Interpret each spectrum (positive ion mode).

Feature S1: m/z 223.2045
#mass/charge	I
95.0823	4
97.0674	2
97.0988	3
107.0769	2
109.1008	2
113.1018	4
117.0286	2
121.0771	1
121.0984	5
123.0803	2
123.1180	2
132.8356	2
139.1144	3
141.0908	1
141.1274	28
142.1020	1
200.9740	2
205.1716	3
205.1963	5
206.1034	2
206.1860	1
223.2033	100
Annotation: C15H27O+; most likely C15H26O as [M+H]+. No structure assigned. RT = 344 s.
Assigned peaks: 109.1008 = C8H13+ (loss of C7H14O); 123.0803 = C8H11O+ (loss of C7H16); 123.1180 = C9H15+ (loss of C6H12O); 141.1274 = C9H17O+ (loss of C6H10); 205.1963 = C15H25+ (loss of H2O); 223.2033 = precursor
Structure candidates for C15H26O [M+H]+, most likely first: Bisabolol, CC(C)=CCCC(C)(O)C1CC=C(C)CC1: 0.11; CC(=O)C1C(C(C)C)CCC2(C)CCCC12: 0.07; CC1(C)C=CCC2(C)CC(CO)C(C)(C)C12: 0.05; something else: 0.77

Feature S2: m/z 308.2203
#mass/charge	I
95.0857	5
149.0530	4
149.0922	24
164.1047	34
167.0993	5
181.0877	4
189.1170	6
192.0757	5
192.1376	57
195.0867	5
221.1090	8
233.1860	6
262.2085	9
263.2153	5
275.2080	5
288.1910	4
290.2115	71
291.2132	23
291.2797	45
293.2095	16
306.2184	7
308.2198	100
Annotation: Ion formula probably C18H30NO3+. RT = 342 s

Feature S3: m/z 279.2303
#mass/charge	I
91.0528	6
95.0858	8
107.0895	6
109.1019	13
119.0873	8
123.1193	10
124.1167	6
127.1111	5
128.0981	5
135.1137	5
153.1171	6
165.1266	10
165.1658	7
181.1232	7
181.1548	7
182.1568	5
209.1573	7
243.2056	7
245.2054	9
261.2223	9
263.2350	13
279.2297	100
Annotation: Ion formula probably C18H31O2+. RT = 340 s

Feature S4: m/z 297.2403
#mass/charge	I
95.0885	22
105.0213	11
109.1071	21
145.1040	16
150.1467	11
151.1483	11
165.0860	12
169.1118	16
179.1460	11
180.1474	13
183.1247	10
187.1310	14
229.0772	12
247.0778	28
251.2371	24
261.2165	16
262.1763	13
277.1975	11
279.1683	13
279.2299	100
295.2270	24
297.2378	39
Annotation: Ion formula probably C18H33O3+. RT = 343 s

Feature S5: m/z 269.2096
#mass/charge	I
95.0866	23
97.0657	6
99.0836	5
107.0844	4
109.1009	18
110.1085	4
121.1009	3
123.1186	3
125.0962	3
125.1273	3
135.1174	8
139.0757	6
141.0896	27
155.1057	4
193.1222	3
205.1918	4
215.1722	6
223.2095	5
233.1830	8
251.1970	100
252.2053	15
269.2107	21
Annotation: Ion formula probably C16H29O3+. RT = 340 s

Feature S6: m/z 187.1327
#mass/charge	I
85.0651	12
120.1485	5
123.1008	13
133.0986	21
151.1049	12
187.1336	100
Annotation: Ion formula probably C10H19O3+. A better scan would help confirm this. RT = 339 s

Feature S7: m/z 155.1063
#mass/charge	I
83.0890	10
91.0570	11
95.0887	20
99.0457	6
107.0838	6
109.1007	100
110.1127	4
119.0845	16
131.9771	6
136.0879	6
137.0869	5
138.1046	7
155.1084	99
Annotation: C9H15O2+; most likely C9H14O2 as [M+H]+. No structure assigned. A better scan would help confirm this. RT = 344 s.
Assigned peaks: 99.0457 = C5H7O2+ (loss of C4H8); 107.0838 = C8H11+ (loss of CH4O2); 109.1007 = C8H13+ (loss of CH2O2); 119.0845 = C9H11+ (loss of 2 H2O); 155.1084 = precursor
Structure candidates for C9H14O2 [M+H]+, most likely first: 2-nonen-4-olide, CCCCCC1C=CC(=O)O1: 0.39; 2-butan-2-yl-2,3-dihydropyran-6-one, CCC(C)C1CC=CC(=O)O1: 0.05; 2-butyl-3-methyl-2H-furan-5-one, CCCCC1OC(=O)C=C1C: 0.03; something else: 0.53

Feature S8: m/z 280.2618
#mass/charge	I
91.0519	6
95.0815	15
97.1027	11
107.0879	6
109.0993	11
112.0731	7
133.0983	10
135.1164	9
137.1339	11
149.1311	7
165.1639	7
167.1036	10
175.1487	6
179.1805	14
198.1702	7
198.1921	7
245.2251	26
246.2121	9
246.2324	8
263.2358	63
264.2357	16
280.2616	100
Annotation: Ion formula probably C18H34NO+. RT = 342 s.
Assigned peaks: 97.1027 = C7H13+ (loss of C11H21NO); 135.1164 = C10H15+ (loss of C8H19NO); 137.1339 = C10H17+ (loss of C8H17NO); 149.1311 = C11H17+ (loss of C7H17NO); 165.1639 = C12H21+ (loss of C6H13NO); 179.1805 = C13H23+ (loss of C5H11NO); 245.2251 = C18H29+ (loss of H2O + NH3); 263.2358 = C18H31O+ (loss of NH3); 280.2616 = precursor

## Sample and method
Source: Homo sapiens
Acquired on: maXis
Run details: method: reverse phase C18, positive ESI, maXis II; clinical group: deceased; treatment: decomposition of donor body outdoors; material: skin swab; extract: 80% methanol
Data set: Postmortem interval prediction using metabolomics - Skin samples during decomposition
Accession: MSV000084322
